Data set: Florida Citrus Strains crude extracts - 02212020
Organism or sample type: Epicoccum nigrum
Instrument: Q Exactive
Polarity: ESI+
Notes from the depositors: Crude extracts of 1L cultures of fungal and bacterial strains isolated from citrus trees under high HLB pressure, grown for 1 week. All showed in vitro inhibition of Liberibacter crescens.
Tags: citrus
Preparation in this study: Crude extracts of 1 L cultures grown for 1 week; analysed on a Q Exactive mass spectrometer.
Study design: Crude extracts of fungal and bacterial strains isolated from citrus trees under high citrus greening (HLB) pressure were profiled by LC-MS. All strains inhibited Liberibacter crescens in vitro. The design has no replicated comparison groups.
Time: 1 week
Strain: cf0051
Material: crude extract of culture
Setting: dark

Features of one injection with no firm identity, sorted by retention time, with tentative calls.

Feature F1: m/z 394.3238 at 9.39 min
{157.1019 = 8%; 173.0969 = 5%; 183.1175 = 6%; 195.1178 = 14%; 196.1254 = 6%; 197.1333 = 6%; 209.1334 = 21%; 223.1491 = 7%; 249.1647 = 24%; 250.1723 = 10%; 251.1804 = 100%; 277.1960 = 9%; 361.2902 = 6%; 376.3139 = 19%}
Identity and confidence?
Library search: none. Ranked ion formulas (unconfirmed): C26H40N3+ (score 0.15, explains 83%). Precursor loses H2O to 376.3139. Fragments with one fitting formula: 157.1019 C12H13+.

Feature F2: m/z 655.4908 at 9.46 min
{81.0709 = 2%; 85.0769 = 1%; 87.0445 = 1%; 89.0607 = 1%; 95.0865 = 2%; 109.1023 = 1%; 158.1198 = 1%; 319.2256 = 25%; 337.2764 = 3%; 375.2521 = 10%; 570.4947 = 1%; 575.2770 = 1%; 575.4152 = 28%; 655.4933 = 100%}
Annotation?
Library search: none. Formula: undetermined. Fragments with one fitting formula: 95.0865 C7H11+, 81.0709 C6H9+.

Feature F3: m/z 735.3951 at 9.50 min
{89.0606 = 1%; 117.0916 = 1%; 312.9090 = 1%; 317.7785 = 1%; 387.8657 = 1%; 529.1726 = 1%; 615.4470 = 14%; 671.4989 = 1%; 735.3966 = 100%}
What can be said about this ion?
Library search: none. Formula: undetermined. Fragments with one fitting formula: 117.0916 C6H13O2+, 89.0606 C4H9O2+.

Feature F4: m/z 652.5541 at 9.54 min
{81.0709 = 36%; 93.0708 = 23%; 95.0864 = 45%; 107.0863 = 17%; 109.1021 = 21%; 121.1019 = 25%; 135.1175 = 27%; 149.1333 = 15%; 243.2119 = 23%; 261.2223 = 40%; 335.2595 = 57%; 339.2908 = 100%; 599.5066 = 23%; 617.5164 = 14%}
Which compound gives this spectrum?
Ion formula probably C39H74NO6+.
Peak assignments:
- 81.0709 C6H9+
- 93.0708 C7H9+
- 95.0864 C7H11+
- 107.0863 C8H11+
- 109.1021 C8H13+
- 121.1019 C9H13+
- 135.1175 C10H15+
- 149.1333 C11H17+
- 243.2119 C18H27+
- 261.2223 C18H29O+
- 335.2595 C21H35O3+
- 339.2908 C21H39O3+
- 599.5066 C39H67O4+ (loss of 2 H2O + NH3)
- 617.5164 C39H69O5+ (loss of H2O + NH3)

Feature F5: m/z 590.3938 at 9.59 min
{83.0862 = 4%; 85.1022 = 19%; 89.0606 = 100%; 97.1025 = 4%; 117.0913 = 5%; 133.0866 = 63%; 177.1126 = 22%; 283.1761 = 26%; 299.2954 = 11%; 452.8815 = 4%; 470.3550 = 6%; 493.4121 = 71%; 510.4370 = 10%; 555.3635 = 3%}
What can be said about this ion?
Ion formula probably C27H60NO10S+.
Candidates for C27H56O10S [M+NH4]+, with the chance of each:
- CCCCCCCCCCCCCCCOCCOCCOCCOCCOCCOCCOS(=O)(=O)O: 0.49
- something else: 0.51
Peak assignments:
- 85.1022 C6H13+
- 89.0606 C4H9O2+
- 117.0913 C6H13O2+
- 133.0866 C6H13O3+
- 177.1126 C8H17O4+
- 283.1761 C12H27O7+
- 299.2954 C19H39O2+
- 493.4121 C27H57O7+ (loss of H3NO3S)

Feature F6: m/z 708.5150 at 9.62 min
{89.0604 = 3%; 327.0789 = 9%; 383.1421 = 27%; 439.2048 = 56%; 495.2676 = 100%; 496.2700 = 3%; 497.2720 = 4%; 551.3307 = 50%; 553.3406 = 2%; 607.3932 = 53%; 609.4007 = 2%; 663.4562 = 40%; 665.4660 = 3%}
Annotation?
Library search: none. Ranked ion formulas (unconfirmed): C44H71NO4P+ (score 0.15, explains 81%). Precursor loses C2H7N to 663.4562.

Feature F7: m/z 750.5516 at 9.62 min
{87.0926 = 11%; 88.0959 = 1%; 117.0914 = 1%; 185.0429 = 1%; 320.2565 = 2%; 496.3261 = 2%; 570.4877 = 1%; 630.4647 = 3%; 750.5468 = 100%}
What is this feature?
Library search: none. Formula: undetermined. Fragments with one fitting formula: 117.0914 C6H13O2+, 87.0926 C4H11N2+.

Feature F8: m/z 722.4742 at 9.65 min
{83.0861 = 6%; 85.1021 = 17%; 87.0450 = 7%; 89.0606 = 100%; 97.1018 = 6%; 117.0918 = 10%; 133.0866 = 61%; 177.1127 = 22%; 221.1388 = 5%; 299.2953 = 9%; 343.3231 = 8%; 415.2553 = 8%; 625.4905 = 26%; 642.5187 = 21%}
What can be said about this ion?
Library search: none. Formula: undetermined. Precursor loses SO3 to 642.5187. Fragments with one fitting formula: 133.0866 C6H13O3+, 117.0918 C6H13O2+, 97.1018 C7H13+, 89.0606 C4H9O2+, 87.0450 C4H7O2+, 85.1021 C6H13+, 83.0861 C6H11+. Commonly read as 133.0866 (polyethylene glycol unit), 89.0606 (polyethylene glycol unit), though other structures fit.
